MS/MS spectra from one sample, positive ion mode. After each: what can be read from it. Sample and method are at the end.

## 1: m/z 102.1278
56.0498 23
57.0702 68 C4H9+
58.0654 251 C3H8N+
60.0445 7
72.0808 32 C4H10N+
74.0237 42
74.0602 111
74.0965 149 C4H12N+
84.0445 14
84.0809 16
85.0286 11
85.0649 10
102.1279 999 C6H16N+ (precursor)
What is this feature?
[M+H]+ of C6H15N; best candidate, uncertain: Triethylamine, CCN(CC)CC. Retention 16.0 min.
Candidates for C6H15N [M+H]+, with the chance of each: Triethylamine, CCN(CC)CC: 0.55 | other: 0.45

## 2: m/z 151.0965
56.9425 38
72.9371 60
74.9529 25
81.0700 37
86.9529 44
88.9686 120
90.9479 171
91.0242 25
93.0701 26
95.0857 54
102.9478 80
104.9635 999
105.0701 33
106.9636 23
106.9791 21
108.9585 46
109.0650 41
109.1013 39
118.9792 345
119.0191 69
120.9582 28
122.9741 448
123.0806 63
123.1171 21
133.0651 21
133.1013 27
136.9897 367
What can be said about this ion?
Ion C6H15O4+, likely [M+H]+ of C6H14O4; structure open. Much of the strong signal is not assigned to this ion. Retention 16.2 min.

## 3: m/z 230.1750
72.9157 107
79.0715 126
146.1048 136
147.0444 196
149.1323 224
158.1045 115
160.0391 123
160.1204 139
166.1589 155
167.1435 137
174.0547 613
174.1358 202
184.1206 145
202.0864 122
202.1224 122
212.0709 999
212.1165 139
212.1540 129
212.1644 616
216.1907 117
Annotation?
Composition C12H24NO3+; not identified further. Retention 16.2 min.

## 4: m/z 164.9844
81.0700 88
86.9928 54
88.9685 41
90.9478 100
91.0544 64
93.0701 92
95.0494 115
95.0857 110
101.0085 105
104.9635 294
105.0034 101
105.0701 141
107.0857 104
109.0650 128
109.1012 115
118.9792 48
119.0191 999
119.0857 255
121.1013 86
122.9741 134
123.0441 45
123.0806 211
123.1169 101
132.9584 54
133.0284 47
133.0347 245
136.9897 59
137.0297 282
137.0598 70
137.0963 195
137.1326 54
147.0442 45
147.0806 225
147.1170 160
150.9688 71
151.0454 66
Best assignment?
Likely iron adduct ion: FeC3H9O4+. A better scan would help confirm this. Retention 16.0 min.

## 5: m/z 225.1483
69.0336 127 C4H5O+
69.0699 161 C5H9+
71.0492 209 C4H7O+
81.0699 167 C6H9+
93.0701 154 C7H9+
95.0857 335 C7H11+
99.0442 398 C5H7O2+
107.0857 236 C8H11+
109.0649 137 C7H9O+
109.1013 174 C8H13+
115.0392 157 C5H7O3+
119.0858 204 C9H11+
121.1013 239 C9H13+
123.0804 210 C8H11O+
135.1170 153 C10H15+
147.1169 299 C11H15+
155.0855 158 C12H11+
157.0975 233
161.1327 435 C12H17+
165.0909 159 C10H13O2+
165.1274 244 C11H17O+
167.1070 143 C10H15O2+
169.1014 485
179.1068 175 C11H15O2+
179.1432 247 C12H19O+
181.1012 167
183.0808 247
183.1173 578
183.1379 196 C11H19O2+
189.1276 236 C13H17O+
197.0969 314
197.1327 393
207.1177 355
207.1381 492 C13H19O2+
208.0343 191
225.1484 999 C13H21O3+ (precursor)
Identity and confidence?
Ion C13H21O3+, likely [M+H]+ of C13H20O3; structure open. Retention 16.0 min.

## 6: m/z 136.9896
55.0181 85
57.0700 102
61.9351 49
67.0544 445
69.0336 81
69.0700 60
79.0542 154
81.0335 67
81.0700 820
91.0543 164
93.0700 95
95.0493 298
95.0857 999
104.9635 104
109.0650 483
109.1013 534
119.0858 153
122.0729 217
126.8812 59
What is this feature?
Likely iron adduct ion: FeC2H9O3+. A better scan would help confirm this. Retention 16.1 min.

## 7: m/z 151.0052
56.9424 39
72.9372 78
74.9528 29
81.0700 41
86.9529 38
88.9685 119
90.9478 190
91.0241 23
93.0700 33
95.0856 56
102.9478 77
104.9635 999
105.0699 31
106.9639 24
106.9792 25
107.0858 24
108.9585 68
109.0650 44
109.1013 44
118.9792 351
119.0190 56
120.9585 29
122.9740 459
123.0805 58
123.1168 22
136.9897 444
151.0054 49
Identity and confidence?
Likely inorganic or metal-containing ion. Retention 16.2 min.

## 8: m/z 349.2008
81.0701 85 C6H9+
95.0857 82 C7H11+
107.0858 99 C8H11+
109.0651 98 C7H9O+
109.1014 73 C8H13+
111.0807 69 C7H11O+
119.0858 80 C9H11+
121.1015 106 C9H13+
123.0808 69 C8H11O+
133.1014 89 C10H13+
147.1172 71 C11H15+
149.0967 83 C10H13O+
151.0757 99 C9H11O2+
153.0917 69 C9H13O2+
157.1015 73 C12H13+
175.1120 70 C12H15O+
201.0917 70 C13H13O2+
209.0591 96
215.1070 73 C14H15O2+
225.1280 71
243.1386 143 C16H19O2+
243.1746 74 C17H23O+
247.1330 69 C15H19O3+
271.1330 81 C17H19O3+
271.1696 124 C18H23O2+
285.1488 107 C18H21O3+
285.1848 280 C19H25O2+
289.1434 71 C17H21O4+
303.1596 107 C18H23O4+
303.1959 144 C19H27O3+
313.1435 108
313.1801 122 C20H25O3+
317.1732 106
331.1516 180
331.1887 271
349.2029 999 C20H29O5+ (precursor)
Best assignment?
Ion C20H29O5+, likely [M+H]+ of C20H28O5; structure open. Retention 16.1 min.

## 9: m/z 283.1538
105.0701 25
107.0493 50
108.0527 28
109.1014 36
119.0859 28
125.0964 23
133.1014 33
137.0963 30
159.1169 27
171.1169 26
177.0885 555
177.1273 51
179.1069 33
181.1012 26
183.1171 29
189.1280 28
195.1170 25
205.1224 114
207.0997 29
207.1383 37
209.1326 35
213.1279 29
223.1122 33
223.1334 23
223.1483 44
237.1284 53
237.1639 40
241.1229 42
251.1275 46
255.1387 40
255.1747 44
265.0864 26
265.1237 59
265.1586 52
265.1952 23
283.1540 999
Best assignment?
Composition C15H23O5+; not identified further. A better scan would help confirm this. Retention 16.2 min.

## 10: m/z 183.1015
57.0702 88 C4H9+
69.0336 61 C4H5O+
71.0492 116 C4H7O+
71.8959 65
81.0700 115 C6H9+
85.0650 83 C5H9O+
93.0699 64 C7H9+
93.0967 61
95.0494 128 C6H7O+
95.0857 179 C7H11+
97.0648 67 C6H9O+
98.9846 95
99.0441 339 C5H7O2+
105.0338 86 C7H5O+
105.0702 74 C8H9+
107.0858 83 C8H11+
109.0650 135 C7H9O+
109.1012 114 C8H13+
118.9791 72
119.0858 86 C9H11+
123.0808 326 C8H11O+
123.1168 150
125.0598 85 C7H9O2+
127.0156 127
137.0960 274 C9H13O+
137.1327 84
141.0699 135
141.0912 78 C8H13O2+
147.0802 89 C10H11O+
151.0755 64 C9H11O2+
155.0854 382
155.1067 89 C9H15O2+
165.0913 289 C10H13O2+
166.9853 77
168.0936 218
183.1020 999 C10H15O3+ (precursor)
Identity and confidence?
Ion C10H15O3+, likely [M+H]+ of C10H14O3; structure open. Retention 16.1 min.

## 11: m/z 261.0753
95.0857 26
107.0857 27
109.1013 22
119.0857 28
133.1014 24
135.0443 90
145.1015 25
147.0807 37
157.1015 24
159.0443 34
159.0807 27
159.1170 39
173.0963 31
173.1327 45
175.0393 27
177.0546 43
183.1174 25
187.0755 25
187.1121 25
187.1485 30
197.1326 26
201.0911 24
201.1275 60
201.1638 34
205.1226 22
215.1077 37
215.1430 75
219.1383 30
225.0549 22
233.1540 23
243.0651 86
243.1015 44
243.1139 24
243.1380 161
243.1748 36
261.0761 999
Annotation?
Mass differences fit H2O to 243.0651, 2 H2O to 225.0549, C2H2O3 to 187.0755. Fragments with one fitting formula: 157.1015 C12H13+, 133.1014 C10H13+, 119.0857 C9H11+, 109.1013 C8H13+, 107.0857 C8H11+, 95.0857 C7H11+. Retention 16.1 min.

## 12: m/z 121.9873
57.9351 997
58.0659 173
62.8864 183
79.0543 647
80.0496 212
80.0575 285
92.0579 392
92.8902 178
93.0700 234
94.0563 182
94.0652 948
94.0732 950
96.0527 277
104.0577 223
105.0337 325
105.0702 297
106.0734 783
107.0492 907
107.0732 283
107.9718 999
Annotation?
Unknown. Retention 16.0 min.

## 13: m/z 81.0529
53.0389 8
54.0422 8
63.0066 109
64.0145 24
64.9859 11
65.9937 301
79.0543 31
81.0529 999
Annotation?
Tentative composition C5H6N+. What was isolated is the M+1 isotope of that ion. Retention 16.1 min.

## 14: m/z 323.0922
69.0700 300 C5H9+
81.0702 357 C6H9+
95.0858 551 C7H11+
97.0650 345 C6H9O+
99.0444 304
105.0701 343 C8H9+
107.0858 328 C8H11+
109.0652 305 C7H9O+
109.1015 538 C8H13+
119.0859 388 C9H11+
123.0807 464 C8H11O+
133.1015 351 C10H13+
147.1173 303 C11H15+
149.0962 299 C10H13O+
153.0548 370 C9H8NNa+•
161.0967 298 C11H13O+
171.1173 321 C13H15+
173.0963 309 C12H13O+
189.1278 338 C13H17O+
201.1280 389 C14H17O+
215.1435 331
245.1539 307
259.1326 303
259.1696 533
277.1604 420
277.1786 352
281.1182 371
287.1642 457
287.2015 387
291.1578 690
305.0819 999 C17H15ClN2Na+
305.1183 572
305.1373 411
305.1548 538
305.1742 941
323.0929 785 C17H17ClN2NaO+ (precursor)
What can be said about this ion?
[M+Na]+ of C17H17ClN2O; best candidate, uncertain: Etifoxine, CCNC1=Nc2ccc(Cl)cc2C(C)(c2ccccc2)O1. Retention 16.0 min.
Candidates for C17H17ClN2O [M+Na]+, with the chance of each: Etifoxine, CCNC1=Nc2ccc(Cl)cc2C(C)(c2ccccc2)O1: 0.58 | other: 0.42

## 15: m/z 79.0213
61.0109 213 C2H5S+
62.0187 54
62.9901 21
63.9979 630
79.0213 999 C2H7OS+ (precursor)
What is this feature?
C2H6OS, seen as [M+H]+; assigned to Dimethyl sulfoxide, C[S+](C)[O-]. Retention 16.1 min.
Candidates for C2H6OS [M+H]+, with the chance of each: Dimethyl sulfoxide, C[S+](C)[O-]: 0.90 | other: 0.10

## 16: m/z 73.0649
53.0025 22
53.0389 49
55.0545 999 C4H7+
58.0416 41
73.0649 518 C4H9O+ (precursor)
Which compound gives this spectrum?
Ion C4H9O+, likely [M+H]+ of C4H8O; structure open. Likely class: Organooxygen compounds. Retention 16.2 min.
Candidates for C4H8O [M+H]+, with the chance of each: Butanone, CCC(C)=O: 0.47 | 2-methylpropanal, CC(C)C=O: 0.11 | other: 0.42

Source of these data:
Instrument: Q Exactive HF
Study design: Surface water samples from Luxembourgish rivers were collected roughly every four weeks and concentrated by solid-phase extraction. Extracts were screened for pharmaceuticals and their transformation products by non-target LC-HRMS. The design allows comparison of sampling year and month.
Setting: river, Luxembourg monitoring
Extract: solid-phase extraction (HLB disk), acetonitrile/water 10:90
Method: LC-HRMS Q Exactive HF, positive mode
Material: river surface water
Study: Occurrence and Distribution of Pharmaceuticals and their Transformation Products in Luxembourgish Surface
